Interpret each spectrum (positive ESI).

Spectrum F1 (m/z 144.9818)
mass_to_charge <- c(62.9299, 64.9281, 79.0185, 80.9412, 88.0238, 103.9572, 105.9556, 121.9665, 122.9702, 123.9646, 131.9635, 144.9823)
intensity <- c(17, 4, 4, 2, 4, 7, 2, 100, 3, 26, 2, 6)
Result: Reads as inorganic or metal-containing ion. It comes off at 7.2 min.

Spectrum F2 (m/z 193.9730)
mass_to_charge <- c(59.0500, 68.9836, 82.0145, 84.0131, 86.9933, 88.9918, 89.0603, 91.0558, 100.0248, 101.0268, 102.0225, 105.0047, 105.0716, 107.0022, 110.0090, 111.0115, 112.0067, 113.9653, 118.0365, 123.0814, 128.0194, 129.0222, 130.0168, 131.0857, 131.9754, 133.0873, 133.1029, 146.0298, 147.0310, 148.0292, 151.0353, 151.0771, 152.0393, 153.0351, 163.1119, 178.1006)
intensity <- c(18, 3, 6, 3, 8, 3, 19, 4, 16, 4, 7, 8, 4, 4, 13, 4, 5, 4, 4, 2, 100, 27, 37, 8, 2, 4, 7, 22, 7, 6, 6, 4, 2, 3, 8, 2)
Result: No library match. No formula scored well. It comes off at 7.2 min.

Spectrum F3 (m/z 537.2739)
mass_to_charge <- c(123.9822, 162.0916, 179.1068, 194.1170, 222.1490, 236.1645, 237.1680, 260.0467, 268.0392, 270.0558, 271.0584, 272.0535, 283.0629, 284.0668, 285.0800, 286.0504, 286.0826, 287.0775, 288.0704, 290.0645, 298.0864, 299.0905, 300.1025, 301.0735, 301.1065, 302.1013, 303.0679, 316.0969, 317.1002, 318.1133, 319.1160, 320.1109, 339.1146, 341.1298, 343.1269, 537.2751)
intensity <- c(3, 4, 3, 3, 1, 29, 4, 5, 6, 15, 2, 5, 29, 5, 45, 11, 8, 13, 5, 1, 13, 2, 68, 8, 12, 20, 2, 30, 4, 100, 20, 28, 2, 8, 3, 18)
assignment <- c(NA, "C10H12NO+", NA, NA, NA, "C14H22NO2+", NA, NA, NA, NA, NA, "C18H10NS+", NA, NA, NA, NA, NA, NA, "C15H14NO3S+", NA, "C12H16N3O4S+", NA, "C12H18N3O4S+", NA, NA, "C16H16NO5+", NA, NA, NA, "C12H20N3O5S+", NA, NA, NA, "C14H21N4O4S+ (loss of C12H20O2)", NA, "precursor")
Result: Ion formula probably C26H41N4O6S+. It comes off at 7.2 min.

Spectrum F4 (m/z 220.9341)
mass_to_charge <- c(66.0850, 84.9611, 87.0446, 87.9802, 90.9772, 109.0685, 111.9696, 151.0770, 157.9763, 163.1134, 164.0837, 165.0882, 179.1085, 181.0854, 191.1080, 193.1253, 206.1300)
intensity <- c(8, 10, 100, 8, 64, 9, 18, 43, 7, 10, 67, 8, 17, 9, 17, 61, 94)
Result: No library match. No formula scored well. It comes off at 7.3 min.

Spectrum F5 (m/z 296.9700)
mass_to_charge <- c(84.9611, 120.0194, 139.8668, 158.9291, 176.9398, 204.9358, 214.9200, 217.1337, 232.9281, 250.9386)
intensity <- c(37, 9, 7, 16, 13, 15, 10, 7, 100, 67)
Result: Reads as inorganic or metal-containing ion. It comes off at 7.3 min.

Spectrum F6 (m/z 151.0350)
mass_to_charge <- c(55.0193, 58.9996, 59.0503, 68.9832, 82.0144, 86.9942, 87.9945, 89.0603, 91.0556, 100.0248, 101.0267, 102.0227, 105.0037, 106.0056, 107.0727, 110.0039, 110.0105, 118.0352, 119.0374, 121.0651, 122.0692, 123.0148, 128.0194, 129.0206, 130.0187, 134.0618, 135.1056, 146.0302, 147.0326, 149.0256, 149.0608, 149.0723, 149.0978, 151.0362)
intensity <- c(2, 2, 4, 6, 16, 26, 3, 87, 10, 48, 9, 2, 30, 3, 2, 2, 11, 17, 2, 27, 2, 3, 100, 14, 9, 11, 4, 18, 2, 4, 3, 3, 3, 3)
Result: Probably not a sample metabolite as such: magnesium adduct ion, MgC5H7N2O2+. It comes off at 7.2 min.

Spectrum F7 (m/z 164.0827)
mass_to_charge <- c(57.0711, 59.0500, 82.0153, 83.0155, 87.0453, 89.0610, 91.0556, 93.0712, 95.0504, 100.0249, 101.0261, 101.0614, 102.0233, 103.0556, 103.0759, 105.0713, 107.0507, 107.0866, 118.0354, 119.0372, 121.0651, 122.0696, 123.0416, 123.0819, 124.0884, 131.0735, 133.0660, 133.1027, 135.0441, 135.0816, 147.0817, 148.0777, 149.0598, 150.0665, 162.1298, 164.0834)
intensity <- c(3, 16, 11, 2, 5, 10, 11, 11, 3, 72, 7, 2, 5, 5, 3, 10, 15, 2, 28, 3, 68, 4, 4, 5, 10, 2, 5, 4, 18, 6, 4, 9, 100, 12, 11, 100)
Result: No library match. No formula scored well. Low-mass fragments fit 107.0507 C7H7O+, 105.0713 C8H9+, 103.0556 C8H7+, 93.0712 C7H9+, 91.0556 C7H7+, 89.0610 C4H9O2+, 87.0453 C4H7O2+, 59.0500 C3H7O+. It comes off at 7.2 min.

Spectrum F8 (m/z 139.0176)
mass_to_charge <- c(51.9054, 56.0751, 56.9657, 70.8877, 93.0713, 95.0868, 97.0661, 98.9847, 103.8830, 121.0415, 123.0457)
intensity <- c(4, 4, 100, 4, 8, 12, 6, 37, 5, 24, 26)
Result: Probably not a sample metabolite as such: calcium adduct ion, CaC4H7N2O+. This scan alone may not settle the call. It comes off at 7.2 min.

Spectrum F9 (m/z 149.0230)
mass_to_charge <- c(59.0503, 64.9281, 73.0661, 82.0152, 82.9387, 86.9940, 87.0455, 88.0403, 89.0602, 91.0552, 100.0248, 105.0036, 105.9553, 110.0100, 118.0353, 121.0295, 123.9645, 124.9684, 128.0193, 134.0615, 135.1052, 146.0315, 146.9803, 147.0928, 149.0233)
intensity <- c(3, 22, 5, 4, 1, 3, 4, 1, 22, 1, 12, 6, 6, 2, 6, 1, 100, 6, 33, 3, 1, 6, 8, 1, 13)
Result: Ion formula probably C8H5O3+. This spectrum alone may not be enough to confirm it. Much of the strong signal is not assigned to this ion. It comes off at 7.2 min.

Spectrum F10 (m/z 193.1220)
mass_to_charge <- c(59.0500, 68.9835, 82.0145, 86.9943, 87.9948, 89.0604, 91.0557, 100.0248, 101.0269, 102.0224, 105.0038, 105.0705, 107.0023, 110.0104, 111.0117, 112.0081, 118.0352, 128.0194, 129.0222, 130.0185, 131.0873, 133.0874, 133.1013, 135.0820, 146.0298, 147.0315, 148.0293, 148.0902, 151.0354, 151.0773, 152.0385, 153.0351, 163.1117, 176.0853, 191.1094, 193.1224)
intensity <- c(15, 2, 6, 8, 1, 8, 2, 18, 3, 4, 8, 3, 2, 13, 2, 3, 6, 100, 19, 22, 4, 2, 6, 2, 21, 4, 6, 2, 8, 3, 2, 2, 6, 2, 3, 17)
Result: Ion formula probably C12H17O2+. Possibly formed in the source. Much of the strong signal is not assigned to this ion. It comes off at 7.2 min.

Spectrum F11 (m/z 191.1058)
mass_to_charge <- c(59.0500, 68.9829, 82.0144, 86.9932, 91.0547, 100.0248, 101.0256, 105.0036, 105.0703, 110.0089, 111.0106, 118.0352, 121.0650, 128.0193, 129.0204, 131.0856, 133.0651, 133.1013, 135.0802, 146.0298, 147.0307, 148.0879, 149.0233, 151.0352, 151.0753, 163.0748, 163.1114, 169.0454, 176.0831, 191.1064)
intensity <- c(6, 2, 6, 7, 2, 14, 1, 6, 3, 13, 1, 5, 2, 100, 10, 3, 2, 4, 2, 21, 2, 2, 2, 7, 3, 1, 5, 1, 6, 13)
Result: Ion formula probably C12H15O2+. Possibly formed in the source. Much of the strong signal is not assigned to this ion. It comes off at 7.2 min.

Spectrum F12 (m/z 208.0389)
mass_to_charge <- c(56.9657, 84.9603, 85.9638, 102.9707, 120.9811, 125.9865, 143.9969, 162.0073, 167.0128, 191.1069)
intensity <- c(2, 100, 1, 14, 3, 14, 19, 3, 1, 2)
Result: Probably not a sample metabolite as such: calcium adduct ion, CaC7H10N3O2+. It comes off at 7.2 min.

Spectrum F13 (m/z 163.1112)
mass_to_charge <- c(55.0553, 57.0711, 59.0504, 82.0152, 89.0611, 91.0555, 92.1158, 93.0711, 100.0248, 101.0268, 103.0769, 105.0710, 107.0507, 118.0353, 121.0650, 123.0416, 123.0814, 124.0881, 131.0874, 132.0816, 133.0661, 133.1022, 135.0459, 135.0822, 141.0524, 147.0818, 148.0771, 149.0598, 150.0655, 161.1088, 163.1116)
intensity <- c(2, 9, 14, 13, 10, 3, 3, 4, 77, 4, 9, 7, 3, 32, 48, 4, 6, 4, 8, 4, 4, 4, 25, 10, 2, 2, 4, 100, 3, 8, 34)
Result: Ion formula probably C11H15O+. Another ion of the same compound would help confirm this. Much of the strong signal is not assigned to this ion. It comes off at 7.2 min.

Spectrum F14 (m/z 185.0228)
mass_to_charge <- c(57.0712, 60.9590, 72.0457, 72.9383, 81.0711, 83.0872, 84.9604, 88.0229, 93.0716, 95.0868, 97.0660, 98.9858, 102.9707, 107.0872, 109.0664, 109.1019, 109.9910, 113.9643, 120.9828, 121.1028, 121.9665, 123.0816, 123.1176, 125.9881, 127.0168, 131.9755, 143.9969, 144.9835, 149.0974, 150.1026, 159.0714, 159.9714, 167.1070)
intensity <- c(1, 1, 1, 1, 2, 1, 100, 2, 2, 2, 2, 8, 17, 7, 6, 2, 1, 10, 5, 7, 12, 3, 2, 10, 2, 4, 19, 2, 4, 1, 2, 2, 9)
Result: Probably not a sample metabolite as such: calcium adduct ion, CaC6H8N3Na+. It comes off at 7.2 min.

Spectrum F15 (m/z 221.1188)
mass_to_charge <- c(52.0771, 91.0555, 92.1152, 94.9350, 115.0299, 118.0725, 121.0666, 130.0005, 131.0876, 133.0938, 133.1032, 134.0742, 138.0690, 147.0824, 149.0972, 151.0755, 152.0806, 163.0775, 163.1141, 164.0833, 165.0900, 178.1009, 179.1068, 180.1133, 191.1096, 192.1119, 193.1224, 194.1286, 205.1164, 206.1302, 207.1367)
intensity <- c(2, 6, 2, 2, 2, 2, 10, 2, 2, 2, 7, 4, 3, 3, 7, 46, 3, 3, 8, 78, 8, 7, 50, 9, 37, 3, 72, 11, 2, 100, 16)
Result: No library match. No formula scored well. Mass differences fit CH2O to 191.1096. Low-mass fragments fit 91.0555 C7H7+. It comes off at 7.2 min.

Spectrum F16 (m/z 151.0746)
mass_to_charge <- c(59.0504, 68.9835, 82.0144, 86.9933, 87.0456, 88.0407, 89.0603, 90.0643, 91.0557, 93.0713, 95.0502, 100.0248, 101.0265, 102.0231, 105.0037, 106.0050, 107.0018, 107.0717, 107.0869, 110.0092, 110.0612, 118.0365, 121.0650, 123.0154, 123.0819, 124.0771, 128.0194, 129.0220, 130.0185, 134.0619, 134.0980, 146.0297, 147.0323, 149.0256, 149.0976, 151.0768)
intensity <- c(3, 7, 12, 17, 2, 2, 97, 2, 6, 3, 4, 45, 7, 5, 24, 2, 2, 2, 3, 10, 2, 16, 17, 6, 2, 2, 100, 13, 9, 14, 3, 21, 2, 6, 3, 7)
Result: Ion formula probably C9H11O2+. Much of the strong signal is not assigned to this ion. It comes off at 7.2 min.

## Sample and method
Organism listed for the study: Law enforcement seizures, Powder
Study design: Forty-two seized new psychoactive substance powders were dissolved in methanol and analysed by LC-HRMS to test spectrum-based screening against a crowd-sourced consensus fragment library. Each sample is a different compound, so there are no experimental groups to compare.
Extract: methanol
Material: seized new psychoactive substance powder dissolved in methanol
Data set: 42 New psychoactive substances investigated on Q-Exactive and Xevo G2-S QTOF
